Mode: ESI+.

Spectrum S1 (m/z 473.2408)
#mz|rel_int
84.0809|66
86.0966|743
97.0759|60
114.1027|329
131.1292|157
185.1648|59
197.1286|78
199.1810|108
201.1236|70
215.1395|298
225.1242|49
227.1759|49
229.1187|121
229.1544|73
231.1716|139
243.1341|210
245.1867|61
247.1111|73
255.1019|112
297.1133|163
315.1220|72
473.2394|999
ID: Ion formula probably C24H33N4O6+. The call may need more than this one scan. Confidence 0.51. Eluted at 139 s.
Annotated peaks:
473.2394: C24H33N4O6+ precursor
297.1133: C18H17O4+ (loss of C6H16N4O2)
255.1019: C16H15O3+
245.1867: C12H25N2O3+
243.1341: C11H19N2O4+
231.1716: C11H23N2O3+
229.1544: C11H21N2O3+
229.1187: C10H17N2O4+
227.1759: C12H23N2O2+
225.1242: C11H17N2O3+
215.1395: C10H19N2O3+
201.1236: C9H17N2O3+
199.1810: C11H23N2O+
197.1286: C10H17N2O2+
185.1648: C10H21N2O+
131.1292: C5H15N4+
114.1027: C5H12N3+
97.0759: C5H9N2+
86.0966: C5H12N+
84.0809: C5H10N+

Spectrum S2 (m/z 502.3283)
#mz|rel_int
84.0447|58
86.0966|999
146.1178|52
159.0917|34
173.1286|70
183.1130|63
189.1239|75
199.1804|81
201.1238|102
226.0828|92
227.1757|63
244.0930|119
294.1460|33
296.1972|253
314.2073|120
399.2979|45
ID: Ranked ion formulas (unconfirmed): C28H44N3O5+ 0.54. Top candidate: [M+H]+ of C28H43N3O5. Under C28H44N3O5+: fragment formulas: 314.2073 C15H28N3O4+, 296.1972 C15H26N3O3+, 244.0930 C9H14N3O5+, 227.1757 C12H23N2O2+, 226.0828 C9H12N3O4+, 201.1238 C9H17N2O3+, 199.1804 C11H23N2O+, 189.1239 C8H17N2O3+, 183.1130 C9H15N2O2+, 173.1286 C8H17N2O2+, 146.1178 C7H16NO2+, 86.0966 C5H12N+, 84.0447 C4H6NO+. Eluted at 142 s.

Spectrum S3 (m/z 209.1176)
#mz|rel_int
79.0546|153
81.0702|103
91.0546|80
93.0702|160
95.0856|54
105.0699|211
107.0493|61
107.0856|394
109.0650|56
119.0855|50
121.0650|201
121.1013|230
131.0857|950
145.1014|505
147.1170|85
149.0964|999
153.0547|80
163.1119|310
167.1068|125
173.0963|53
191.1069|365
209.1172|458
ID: Tentatively 12-hydroxyjasmonic acid, O=C(O)CC1CCC(=O)C1CC=CCCO or a related isomer (C12H18O4, [M+H-H2O]+). Confidence 0.65. Eluted at 142 s.
Chance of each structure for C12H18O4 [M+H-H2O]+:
12-hydroxyjasmonic acid, O=C(O)CC1CCC(=O)C1CC=CCCO (23%)
4'-hydroxyjasmonic acid, CC(O)C=CCC1C(=O)CCC1CC(=O)O (6%)
something else (71%)
Annotated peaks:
209.1172: C12H17O3+ precursor
191.1069: C12H15O2+ (loss of H2O)
173.0963: C12H13O+ (loss of 2 H2O)
167.1068: C10H15O2+ (loss of C2H2O)
163.1119: C11H15O+ (loss of CH2O2)
153.0547: C8H9O3+ (loss of C4H8)
149.0964: C10H13O+ (loss of C2H4O2)
147.1170: C11H15+ (loss of CH2O3)
145.1014: C11H13+ (loss of CH2O2 + H2O)
131.0857: C10H11+ (loss of C2H6O3)
121.1013: C9H13+ (loss of C3H4O3)
121.0650: C8H9O+ (loss of C4H8O2)
119.0855: C9H11+ (loss of C3H6O3)
109.0650: C7H9O+ (loss of C5H8O2)
107.0856: C8H11+ (loss of C4H6O3)
107.0493: C7H7O+ (loss of C5H10O2)
105.0699: C8H9+ (loss of C4H8O3)
95.0856: C7H11+ (loss of C5H6O3)
93.0702: C7H9+ (loss of C5H8O3)
91.0546: C7H7+ (loss of C5H10O3)
81.0702: C6H9+ (loss of C6H8O3)
79.0546: C6H7+ (loss of C6H10O3)

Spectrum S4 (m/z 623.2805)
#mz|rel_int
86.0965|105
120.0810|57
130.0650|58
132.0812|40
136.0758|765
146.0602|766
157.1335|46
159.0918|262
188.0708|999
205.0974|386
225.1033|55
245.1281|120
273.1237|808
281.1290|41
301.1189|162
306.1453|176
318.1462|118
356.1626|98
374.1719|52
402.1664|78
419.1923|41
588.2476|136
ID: Ion formula probably C31H39N6O8+. Confidence 0.76. Eluted at 144 s.
Annotated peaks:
588.2476: C31H34N5O7+ (loss of H2O + NH3)
419.1923: C20H27N4O6+
402.1664: C20H24N3O6+
374.1719: C19H24N3O5+
318.1462: C16H20N3O4+
306.1453: C15H20N3O4+
301.1189: C16H17N2O4+
281.1290: C17H17N2O2+
273.1237: C15H17N2O3+
245.1281: C14H17N2O2+
225.1033: C14H13N2O+
205.0974: C11H13N2O2+
188.0708: C11H10NO2+
159.0918: C10H11N2+
157.1335: C8H17N2O+
146.0602: C9H8NO+
136.0758: C8H10NO+
130.0650: C9H8N+
120.0810: C8H10N+
86.0965: C5H12N+

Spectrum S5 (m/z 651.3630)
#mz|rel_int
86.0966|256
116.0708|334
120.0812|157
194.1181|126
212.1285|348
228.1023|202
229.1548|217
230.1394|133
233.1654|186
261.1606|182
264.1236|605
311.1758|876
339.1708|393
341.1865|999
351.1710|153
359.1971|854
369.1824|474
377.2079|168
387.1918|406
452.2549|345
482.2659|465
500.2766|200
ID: Ion formula probably C32H51N4O10+. Confidence 0.64. Eluted at 147 s.
Annotated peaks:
500.2766: C27H38N3O6+ (loss of C5H13NO4)
482.2659: C29H38O6+•
452.2549: C28H36O5+•
387.1918: C21H27N2O5+
377.2079: C20H29N2O5+
369.1824: C21H25N2O4+
359.1971: C20H27N2O4+
351.1710: C21H23N2O3+
341.1865: C20H25N2O3+
339.1708: C20H23N2O3+
311.1758: C19H23N2O2+
264.1236: C14H18NO4+
261.1606: C15H21N2O2+
233.1654: C14H21N2O+
230.1394: C11H20NO4+
229.1548: C11H21N2O3+
228.1023: C14H14NO2+
212.1285: C11H18NO3+
194.1181: C11H16NO2+
120.0812: C8H10N+
116.0708: C5H10NO2+
86.0966: C5H12N+

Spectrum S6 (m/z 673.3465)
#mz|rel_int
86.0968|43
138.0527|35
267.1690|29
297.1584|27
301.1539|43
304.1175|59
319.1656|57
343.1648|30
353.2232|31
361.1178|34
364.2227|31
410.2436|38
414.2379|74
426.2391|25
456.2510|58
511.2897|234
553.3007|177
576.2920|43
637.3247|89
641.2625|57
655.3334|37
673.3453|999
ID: Precursor loses 2 H2O to 637.3247. By mass alone: 86.0968 C5H12N+. Eluted at 147 s.

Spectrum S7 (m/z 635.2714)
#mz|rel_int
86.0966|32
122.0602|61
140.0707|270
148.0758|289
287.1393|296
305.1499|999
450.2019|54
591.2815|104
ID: Ranked ion formulas (unconfirmed): C33H39N4O9+ 0.19. Precursor loses CO2 to 591.2815. By mass alone: 140.0707 C7H10NO2+, 122.0602 C7H8NO+. Eluted at 151 s.

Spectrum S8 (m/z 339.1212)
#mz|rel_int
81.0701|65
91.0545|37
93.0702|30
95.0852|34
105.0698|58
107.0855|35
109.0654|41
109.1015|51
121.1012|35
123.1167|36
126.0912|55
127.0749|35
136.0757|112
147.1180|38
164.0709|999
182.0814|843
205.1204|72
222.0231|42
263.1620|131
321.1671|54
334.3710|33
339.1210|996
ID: The ion is C18H20NaO5+. This ion alone may not settle the call. Much of the strong signal is not assigned to this ion. Eluted at 155 s.

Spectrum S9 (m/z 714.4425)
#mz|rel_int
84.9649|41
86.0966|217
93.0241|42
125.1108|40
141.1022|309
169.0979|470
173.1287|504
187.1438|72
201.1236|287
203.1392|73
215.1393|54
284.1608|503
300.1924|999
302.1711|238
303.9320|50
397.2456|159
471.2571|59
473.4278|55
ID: By mass alone: 173.1287 C8H17N2O2+, 169.0979 C8H13N2O2+, 141.1022 C7H13N2O+, 86.0966 C5H12N+. Eluted at 157 s.

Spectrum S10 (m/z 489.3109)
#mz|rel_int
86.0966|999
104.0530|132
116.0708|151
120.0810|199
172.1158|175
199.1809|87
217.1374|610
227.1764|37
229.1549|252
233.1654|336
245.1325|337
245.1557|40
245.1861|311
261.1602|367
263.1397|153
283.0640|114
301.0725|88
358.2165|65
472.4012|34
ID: Ranked ion formulas (unconfirmed): C23H45N4O5S+ 0.22. By mass alone: 120.0810 C8H10N+, 116.0708 C5H10NO2+, 86.0966 C5H12N+. Eluted at 157 s.

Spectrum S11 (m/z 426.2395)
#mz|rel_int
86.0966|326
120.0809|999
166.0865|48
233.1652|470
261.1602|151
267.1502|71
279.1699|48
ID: Tentatively Leu-Phe-Phe, CC(C)CC(N)C(=O)NC(Cc1ccccc1)C(=O)NC(Cc1ccccc1)C(=O)O or a related isomer (C24H31N3O4, [M+H]+). Likely class: Polypeptides. Confidence 0.53. Eluted at 163 s.
Chance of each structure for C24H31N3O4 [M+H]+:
Phe-Leu-Phe, CC(C)CC(NC(=O)C(N)Cc1ccccc1)C(=O)NC(Cc1ccccc1)C(=O)O (25%)
Leu-Phe-Phe, CC(C)CC(N)C(=O)NC(Cc1ccccc1)C(=O)NC(Cc1ccccc1)C(=O)O (14%)
Phe-Phe-Leu, CC(C)CC(NC(=O)C(Cc1ccccc1)NC(=O)C(N)Cc1ccccc1)C(=O)O (4%)
Phe-Ile-Phe, CCC(C)C(NC(=O)C(N)Cc1ccccc1)C(=O)NC(Cc1ccccc1)C(=O)O (3%)
something else (54%)
Annotated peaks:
279.1699: C15H23N2O3+ (loss of C9H9NO)
267.1502: C17H19N2O+ (loss of C7H13NO3)
261.1602: C15H21N2O2+ (loss of C9H11NO2)
233.1652: C14H21N2O+ (loss of C10H11NO3)
166.0865: C9H12NO2+
120.0809: C8H10N+
86.0966: C5H12N+

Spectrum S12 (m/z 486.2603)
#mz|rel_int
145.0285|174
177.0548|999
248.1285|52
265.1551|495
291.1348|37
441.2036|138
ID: Ranked ion formulas (unconfirmed): C26H36N3O6+ 0.59. Under C26H36N3O6+: assigned ions: 441.2036 C24H29N2O6+, 265.1551 C14H21N2O3+, 248.1285 C14H18NO3+, 177.0548 C10H9O3+, 145.0285 C9H5O2+. Eluted at 174 s.

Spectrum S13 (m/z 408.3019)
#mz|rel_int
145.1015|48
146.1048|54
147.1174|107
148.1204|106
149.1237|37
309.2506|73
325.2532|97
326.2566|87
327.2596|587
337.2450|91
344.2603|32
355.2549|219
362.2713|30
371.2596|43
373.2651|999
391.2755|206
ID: Ion formula probably C24H40NO4+. The selected precursor is its M+2 isotope peak. Eluted at 313 s.

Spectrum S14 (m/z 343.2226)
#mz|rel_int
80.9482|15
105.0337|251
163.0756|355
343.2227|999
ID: Ranked ion formulas (unconfirmed): C17H31N2O5+ 0.20. Eluted at 380 s.

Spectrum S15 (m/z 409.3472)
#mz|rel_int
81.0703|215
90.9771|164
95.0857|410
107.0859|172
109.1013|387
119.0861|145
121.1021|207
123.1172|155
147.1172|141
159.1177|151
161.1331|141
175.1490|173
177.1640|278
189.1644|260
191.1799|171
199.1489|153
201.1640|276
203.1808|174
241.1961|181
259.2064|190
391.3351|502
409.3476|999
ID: The ion is C29H45O+. Confidence 1.00. Eluted at 414 s.
Annotated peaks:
409.3476: C29H45O+ precursor
259.2064: C18H27O+ (loss of C11H18)
241.1961: C18H25+ (loss of C11H20O)
201.1640: C15H21+
199.1489: C15H19+
191.1799: C14H23+
189.1644: C14H21+
177.1640: C13H21+
175.1490: C13H19+
161.1331: C12H17+
159.1177: C12H15+
147.1172: C11H15+
123.1172: C9H15+
121.1021: C9H13+
119.0861: C9H11+
109.1013: C8H13+
107.0859: C8H11+
95.0857: C7H11+
81.0703: C6H9+

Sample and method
Source: Mus musculus
Instrument: Q Exactive
Study design: Fecal metabolomics of mice on normal chow or high-fat diet, given a bile salt hydrolase (BSH) treatment, an inactive BSH control, or a vehicle. The design tests how BSH activity and diet change the fecal metabolome.
Preparation in this study: Fecal extracts analysed by untargeted LC-MS/MS on a Q Exactive.
Material: feces
Treatment: vehicle
Medium: normal chow diet
Study: BSH diet mouse fecal QE
MassIVE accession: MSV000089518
